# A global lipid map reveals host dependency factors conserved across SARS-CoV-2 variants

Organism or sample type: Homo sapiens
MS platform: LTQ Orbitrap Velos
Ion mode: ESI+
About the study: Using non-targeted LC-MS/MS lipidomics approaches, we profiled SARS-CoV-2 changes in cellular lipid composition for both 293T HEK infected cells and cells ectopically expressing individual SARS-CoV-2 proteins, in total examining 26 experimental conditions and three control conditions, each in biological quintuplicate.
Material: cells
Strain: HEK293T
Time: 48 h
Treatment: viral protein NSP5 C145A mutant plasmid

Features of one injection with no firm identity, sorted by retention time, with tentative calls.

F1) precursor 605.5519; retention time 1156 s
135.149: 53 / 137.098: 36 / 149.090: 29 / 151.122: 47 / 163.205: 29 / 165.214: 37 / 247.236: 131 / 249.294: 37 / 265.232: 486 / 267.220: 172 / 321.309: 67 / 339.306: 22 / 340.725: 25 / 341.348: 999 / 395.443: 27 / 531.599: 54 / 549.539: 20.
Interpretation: Tentative composition C39H73O4+. A better scan would help confirm this. Some main peaks are unassigned, so the spectrum may be mixed.

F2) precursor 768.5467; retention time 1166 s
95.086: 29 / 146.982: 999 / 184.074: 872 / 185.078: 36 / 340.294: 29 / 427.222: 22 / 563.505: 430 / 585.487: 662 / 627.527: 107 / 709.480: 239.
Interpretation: Losses from the precursor: C2H8NO4P to 627.527. Tentative composition C43H77NO8P+. What was isolated is the M+2 isotope of that ion.

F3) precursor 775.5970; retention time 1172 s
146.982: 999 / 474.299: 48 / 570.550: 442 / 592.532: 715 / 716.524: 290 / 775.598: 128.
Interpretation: Losses from the precursor: C3H9N to 716.524. Tentative composition C42H84N2O8P+. Class: Glycerophospholipids. A better scan would help confirm this.

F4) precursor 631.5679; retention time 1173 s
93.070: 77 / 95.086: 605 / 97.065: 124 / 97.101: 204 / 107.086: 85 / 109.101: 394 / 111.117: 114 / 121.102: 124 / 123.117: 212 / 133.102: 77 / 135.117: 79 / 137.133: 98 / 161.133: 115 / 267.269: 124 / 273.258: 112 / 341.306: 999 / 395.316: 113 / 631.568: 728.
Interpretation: Peaks explained: 341.306 C21H41O3+, 95.086 C7H11+. Ion C41H75O4+, likely [M+H-H2O]+ of C41H76O5; structure open.

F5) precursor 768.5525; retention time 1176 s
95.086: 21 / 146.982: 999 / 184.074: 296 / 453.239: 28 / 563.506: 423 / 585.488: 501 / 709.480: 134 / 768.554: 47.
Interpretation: Losses from the precursor: C3H9N to 709.480. Ion C41H80NNaO8P+, likely [M+Na]+ of C41H80NO8P; structure open. Class: Glycerophospholipids.

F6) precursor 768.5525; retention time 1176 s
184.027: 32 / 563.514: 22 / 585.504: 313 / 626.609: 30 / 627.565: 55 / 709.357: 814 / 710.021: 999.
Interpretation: Tentative composition C41H80NNaO8P+. A better scan would help confirm this. Some main peaks are unassigned, so the spectrum may be mixed.

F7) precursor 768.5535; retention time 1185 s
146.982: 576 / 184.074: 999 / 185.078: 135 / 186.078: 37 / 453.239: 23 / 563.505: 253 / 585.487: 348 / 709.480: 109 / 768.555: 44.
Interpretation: Losses from the precursor: C3H9N to 709.480. Tentative composition C41H80NNaO8P+. Class: Glycerophospholipids.

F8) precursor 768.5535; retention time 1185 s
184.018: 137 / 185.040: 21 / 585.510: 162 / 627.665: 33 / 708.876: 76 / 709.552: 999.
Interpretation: Tentative composition C41H80NNaO8P+. A better scan would help confirm this.

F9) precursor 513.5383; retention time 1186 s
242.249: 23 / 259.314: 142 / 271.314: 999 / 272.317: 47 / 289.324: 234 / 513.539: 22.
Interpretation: Likely inorganic or metal-containing ion. A better scan would help confirm this.

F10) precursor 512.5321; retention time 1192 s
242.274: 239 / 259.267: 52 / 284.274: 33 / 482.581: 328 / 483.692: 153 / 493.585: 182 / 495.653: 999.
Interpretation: Likely inorganic or metal-containing ion.

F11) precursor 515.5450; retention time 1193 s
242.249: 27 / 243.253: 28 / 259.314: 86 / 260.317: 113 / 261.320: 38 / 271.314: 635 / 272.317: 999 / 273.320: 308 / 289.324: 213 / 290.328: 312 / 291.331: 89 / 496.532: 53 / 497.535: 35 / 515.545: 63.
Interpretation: Likely inorganic or metal-containing ion. A better scan would help confirm this.

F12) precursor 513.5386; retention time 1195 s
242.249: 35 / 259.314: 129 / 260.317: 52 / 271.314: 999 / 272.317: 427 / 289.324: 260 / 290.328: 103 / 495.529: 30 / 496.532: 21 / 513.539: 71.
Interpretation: Likely inorganic or metal-containing ion. A better scan would help confirm this.

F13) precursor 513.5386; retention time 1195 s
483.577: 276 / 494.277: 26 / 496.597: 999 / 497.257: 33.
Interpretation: Likely inorganic or metal-containing ion.

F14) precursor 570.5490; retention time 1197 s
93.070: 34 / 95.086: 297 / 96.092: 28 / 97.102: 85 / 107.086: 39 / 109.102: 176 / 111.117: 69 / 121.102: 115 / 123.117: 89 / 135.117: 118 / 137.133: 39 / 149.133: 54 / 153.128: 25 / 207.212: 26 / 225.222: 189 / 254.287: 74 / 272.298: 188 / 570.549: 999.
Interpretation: Low-mass fragments fit 135.117 C10H15+, 123.117 C9H15+, 121.102 C9H13+, 109.102 C8H13+, 95.086 C7H11+. No confident formula. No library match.

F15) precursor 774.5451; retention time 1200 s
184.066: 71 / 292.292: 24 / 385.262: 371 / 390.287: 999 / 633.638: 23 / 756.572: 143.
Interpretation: Tentative composition C45H77NO7P+.

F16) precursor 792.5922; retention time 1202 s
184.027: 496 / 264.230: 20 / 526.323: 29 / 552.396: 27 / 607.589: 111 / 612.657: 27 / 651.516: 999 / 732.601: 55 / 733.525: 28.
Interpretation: Tentative composition C46H83NO7P+. A better scan would help confirm this.

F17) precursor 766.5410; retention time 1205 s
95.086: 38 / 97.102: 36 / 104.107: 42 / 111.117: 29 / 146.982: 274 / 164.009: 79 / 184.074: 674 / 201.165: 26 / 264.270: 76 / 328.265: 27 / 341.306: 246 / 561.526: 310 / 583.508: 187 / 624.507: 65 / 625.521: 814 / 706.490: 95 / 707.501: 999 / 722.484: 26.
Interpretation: Losses from the precursor: C2H8NO4P to 625.521. Composition C43H77NO8P+; not identified further. Class: Glycerophospholipids.

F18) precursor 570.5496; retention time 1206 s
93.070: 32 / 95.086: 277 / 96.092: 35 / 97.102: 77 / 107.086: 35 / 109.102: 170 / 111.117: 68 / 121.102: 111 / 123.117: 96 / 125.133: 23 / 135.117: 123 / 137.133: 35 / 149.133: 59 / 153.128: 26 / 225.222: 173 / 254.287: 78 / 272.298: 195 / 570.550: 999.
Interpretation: Low-mass fragments fit 135.117 C10H15+, 123.117 C9H15+, 121.102 C9H13+, 109.102 C8H13+, 95.086 C7H11+. No confident formula. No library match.

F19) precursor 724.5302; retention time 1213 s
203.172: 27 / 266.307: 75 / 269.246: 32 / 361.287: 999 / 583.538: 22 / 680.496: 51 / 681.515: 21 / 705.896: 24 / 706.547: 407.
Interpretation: Tentative composition C41H75NO7P+.

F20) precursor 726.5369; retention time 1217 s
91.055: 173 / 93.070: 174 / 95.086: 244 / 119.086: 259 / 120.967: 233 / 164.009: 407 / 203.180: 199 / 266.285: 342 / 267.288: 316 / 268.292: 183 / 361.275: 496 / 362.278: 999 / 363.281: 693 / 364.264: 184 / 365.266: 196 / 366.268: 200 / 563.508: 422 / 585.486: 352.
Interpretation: Tentative composition C41H75NO7P+. What was isolated is the M+2 isotope of that ion.

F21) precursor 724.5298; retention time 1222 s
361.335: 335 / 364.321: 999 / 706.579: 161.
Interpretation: Tentative composition C41H75NO7P+.

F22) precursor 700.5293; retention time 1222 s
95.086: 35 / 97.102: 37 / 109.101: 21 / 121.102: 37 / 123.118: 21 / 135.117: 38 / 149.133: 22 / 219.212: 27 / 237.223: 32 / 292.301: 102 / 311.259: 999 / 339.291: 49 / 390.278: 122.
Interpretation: Likely the lipid PE O-34:3 (C39H74NO7P, [M+H]+).

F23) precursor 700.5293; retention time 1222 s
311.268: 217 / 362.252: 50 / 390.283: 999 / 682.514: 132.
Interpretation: Tentative composition C39H75NO7P+. A better scan would help confirm this.

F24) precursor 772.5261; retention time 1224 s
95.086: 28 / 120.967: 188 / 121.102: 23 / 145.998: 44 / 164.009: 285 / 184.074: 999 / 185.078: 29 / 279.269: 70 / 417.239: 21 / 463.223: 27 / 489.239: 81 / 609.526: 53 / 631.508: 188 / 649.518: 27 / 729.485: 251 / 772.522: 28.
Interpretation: Losses from the precursor: C2H8NO4P to 631.508. Assigned ions: 729.485 C41H71NaO7P+, 489.239 C25H39NaO6P+, 279.269 C19H35O+, 164.009 C2H8NNaO4P+. Tentative composition C43H76NNaO7P+. Class: Glycerophospholipids.

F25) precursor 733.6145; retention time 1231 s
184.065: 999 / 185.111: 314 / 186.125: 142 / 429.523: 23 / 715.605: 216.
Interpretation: Losses from the precursor: H2O to 715.605. Tentative composition C41H84N2O6P+. What was isolated is the M+2 isotope of that ion.
